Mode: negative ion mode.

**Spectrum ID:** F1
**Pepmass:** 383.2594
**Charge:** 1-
383.2596(100) <precursor>
207.1389(2) <C13H19O2- (C12H16O lost)>
208.9922(2)
$$$$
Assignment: Ion formula probably C25H35O3-. A better scan would help confirm this. Observed at 696 s. Energy setting: 21.5.

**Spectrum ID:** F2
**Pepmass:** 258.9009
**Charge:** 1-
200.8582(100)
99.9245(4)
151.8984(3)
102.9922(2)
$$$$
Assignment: Likely inorganic or metal-containing ion. Observed at 688 s. Energy setting: 21.5.

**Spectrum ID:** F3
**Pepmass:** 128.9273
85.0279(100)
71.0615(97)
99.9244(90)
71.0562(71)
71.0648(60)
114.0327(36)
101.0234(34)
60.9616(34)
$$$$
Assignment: Likely inorganic or metal-containing ion. A better scan would help confirm this. The spectrum may be mixed. Observed at 690 s. Energy setting: 21.5.

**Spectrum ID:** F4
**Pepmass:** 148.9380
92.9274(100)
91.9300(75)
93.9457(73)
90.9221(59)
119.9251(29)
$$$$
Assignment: Likely inorganic or metal-containing ion. The spectrum may be mixed. Observed at 691 s. Energy setting: 21.5.

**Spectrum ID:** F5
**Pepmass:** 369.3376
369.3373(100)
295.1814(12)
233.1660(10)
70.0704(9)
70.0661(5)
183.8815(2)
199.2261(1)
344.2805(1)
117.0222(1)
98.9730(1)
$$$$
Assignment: Ion formula C23H45O3-; adduct and structure open. A better scan would help confirm this. The spectrum may be mixed. Observed at 699 s. Energy setting: 21.5.

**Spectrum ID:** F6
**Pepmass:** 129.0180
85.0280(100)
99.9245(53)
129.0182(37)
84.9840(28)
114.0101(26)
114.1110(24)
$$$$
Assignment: Likely inorganic or metal-containing ion. A better scan would help confirm this. The spectrum may be mixed. Observed at 688 s. Energy setting: 21.5.

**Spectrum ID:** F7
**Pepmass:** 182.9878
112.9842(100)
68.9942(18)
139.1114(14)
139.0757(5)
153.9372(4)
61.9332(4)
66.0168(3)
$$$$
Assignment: Likely inorganic or metal-containing ion. A better scan would help confirm this. Observed at 689 s. Energy setting: 21.5.

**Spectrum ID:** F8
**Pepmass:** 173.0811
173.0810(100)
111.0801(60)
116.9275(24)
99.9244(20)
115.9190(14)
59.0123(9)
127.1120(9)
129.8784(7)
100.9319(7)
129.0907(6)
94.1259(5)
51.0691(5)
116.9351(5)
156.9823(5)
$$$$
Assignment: Likely inorganic or metal-containing ion. A better scan would help confirm this. Observed at 696 s. Energy setting: 21.5.

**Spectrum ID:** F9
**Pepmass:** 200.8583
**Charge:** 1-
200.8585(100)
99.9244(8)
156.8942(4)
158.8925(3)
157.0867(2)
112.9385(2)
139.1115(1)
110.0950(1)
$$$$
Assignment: Likely inorganic or metal-containing ion. The spectrum may be mixed. Observed at 689 s. Energy setting: 21.5.

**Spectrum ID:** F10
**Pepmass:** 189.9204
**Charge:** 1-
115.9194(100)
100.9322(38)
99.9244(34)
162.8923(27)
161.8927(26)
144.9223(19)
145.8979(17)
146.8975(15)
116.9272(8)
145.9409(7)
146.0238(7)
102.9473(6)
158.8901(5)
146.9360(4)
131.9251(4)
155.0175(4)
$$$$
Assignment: Likely inorganic or metal-containing ion. Observed at 692 s. Energy setting: 21.5.

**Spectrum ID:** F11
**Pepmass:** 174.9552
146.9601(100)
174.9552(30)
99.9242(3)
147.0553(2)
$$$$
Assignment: Likely inorganic or metal-containing ion. Observed at 690 s. Energy setting: 21.5.

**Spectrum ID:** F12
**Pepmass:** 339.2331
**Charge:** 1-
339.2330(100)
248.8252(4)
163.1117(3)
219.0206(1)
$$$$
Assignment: Ion formula C23H31O2-; adduct and structure open. A better scan would help confirm this. Observed at 697 s. Energy setting: 21.5.

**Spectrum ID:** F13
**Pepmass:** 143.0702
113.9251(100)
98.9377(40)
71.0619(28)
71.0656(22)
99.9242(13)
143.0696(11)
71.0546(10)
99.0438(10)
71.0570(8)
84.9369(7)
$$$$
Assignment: Likely inorganic or metal-containing ion. The spectrum may be mixed. Observed at 688 s. Energy setting: 21.5.

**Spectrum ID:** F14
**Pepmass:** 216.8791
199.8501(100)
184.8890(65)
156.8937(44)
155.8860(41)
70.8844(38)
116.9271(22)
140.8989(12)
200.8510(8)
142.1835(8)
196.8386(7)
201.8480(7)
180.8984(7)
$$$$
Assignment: Likely inorganic or metal-containing ion. The spectrum may be mixed. Observed at 690 s. Energy setting: 21.5.

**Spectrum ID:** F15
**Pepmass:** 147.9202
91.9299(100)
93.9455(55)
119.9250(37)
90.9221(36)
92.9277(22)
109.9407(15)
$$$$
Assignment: Likely inorganic or metal-containing ion. Observed at 698 s. Energy setting: 21.5.

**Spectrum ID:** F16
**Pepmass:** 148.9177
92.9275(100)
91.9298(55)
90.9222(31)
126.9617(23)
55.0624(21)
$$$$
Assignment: Likely inorganic or metal-containing ion. Observed at 699 s. Energy setting: 21.5.

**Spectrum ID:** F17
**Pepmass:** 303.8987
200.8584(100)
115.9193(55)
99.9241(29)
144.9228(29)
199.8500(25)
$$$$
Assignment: Likely inorganic or metal-containing ion. Observed at 691 s. Energy setting: 21.5.

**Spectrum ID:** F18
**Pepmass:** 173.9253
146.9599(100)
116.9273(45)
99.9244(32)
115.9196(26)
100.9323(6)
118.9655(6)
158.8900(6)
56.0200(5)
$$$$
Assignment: Likely inorganic or metal-containing ion. Observed at 689 s. Energy setting: 21.5.

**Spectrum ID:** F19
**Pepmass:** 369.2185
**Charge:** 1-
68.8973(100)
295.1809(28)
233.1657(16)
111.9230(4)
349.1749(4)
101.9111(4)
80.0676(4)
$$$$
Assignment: Ion formula probably C22H29N2O3-. A better scan would help confirm this. Some main peaks are unassigned, so the spectrum may be mixed. Observed at 693 s. Energy setting: 21.5.

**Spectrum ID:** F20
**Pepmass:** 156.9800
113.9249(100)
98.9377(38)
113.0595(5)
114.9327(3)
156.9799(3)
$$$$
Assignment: Likely inorganic or metal-containing ion. Observed at 690 s. Energy setting: 21.5.

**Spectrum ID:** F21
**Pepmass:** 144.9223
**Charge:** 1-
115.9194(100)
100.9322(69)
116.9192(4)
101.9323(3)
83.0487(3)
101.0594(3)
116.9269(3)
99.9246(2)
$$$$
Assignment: Likely inorganic or metal-containing ion. Observed at 690 s. Energy setting: 21.5.

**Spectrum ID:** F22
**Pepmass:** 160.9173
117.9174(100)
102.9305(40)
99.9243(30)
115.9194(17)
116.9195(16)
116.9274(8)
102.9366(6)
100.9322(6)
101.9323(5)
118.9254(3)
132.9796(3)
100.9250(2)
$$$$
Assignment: Likely inorganic or metal-containing ion. The spectrum may be mixed. Observed at 690 s. Energy setting: 21.5.

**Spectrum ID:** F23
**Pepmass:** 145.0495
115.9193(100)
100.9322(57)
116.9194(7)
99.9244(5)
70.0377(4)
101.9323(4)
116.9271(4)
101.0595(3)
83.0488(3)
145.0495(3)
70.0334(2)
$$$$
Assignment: Likely inorganic or metal-containing ion. The spectrum may be mixed. Observed at 690 s. Energy setting: 21.5.

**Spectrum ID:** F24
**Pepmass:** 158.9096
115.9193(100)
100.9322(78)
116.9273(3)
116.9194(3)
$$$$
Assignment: Likely inorganic or metal-containing ion. The spectrum may be mixed. Observed at 691 s. Energy setting: 21.5.

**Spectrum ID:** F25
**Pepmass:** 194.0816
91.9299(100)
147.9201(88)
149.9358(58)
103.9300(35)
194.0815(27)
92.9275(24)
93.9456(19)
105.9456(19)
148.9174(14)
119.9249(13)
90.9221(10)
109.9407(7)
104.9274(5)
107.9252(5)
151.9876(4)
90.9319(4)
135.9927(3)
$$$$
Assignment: Likely inorganic or metal-containing ion. The spectrum may be mixed. Observed at 700 s. Energy setting: 21.5.

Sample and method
Organism: Solanum lycopersicum
Acquired on: Thermo Q Exactive Plus Orbitrap
Method: C30 reversed phase, negative mode
Treatment: control (no waterlogging)
Material: roots
Extract: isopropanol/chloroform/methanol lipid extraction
Strain: Moneymaker
Project: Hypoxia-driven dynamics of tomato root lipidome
